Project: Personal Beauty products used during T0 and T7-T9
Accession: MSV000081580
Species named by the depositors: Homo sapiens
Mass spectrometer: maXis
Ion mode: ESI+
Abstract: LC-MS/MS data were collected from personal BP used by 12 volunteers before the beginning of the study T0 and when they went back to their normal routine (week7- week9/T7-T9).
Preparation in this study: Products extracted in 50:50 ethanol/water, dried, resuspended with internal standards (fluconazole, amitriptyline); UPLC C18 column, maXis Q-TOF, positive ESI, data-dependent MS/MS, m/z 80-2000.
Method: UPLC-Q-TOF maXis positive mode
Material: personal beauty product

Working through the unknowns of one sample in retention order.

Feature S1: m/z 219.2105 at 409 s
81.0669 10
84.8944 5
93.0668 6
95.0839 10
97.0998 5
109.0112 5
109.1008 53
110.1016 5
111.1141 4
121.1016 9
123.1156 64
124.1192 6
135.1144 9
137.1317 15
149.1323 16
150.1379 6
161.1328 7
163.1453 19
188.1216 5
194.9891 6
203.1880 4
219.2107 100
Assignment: The ion is C16H27+. This scan alone may not settle the call.
Chance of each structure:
  Ambroxide, CC1(C)CCCC2(C)C1CCC1(C)OCCC12 as [M+H-H2O]+, p=0.08
  C=CC1(C)CCC(=C(C)C)CC1(C)C(=C)C as [M+H]+, p=0.03
  C=CC1=C(C)CCC2C(C)(C)CCCC12C as [M+H]+, p=0.03
  other, p=0.86
Assigned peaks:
  97.0998 C7H13+
  109.1008 C8H13+
  121.1016 C9H13+
  123.1156 C9H15+
  137.1317 C10H17+
  149.1323 C11H17+
  161.1328 C12H17+
  219.2107 C16H27+ (precursor)

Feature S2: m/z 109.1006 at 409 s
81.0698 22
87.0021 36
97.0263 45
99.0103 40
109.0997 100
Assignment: Best ion formula, uncertain: C8H13+. Possibly formed in the source.

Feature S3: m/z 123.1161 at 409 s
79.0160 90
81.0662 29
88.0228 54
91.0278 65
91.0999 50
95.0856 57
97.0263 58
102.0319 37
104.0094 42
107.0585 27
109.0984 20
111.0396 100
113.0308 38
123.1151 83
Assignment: Losses from the precursor: C2H4 to 95.0856. Small ions: 95.0856 C7H11+.
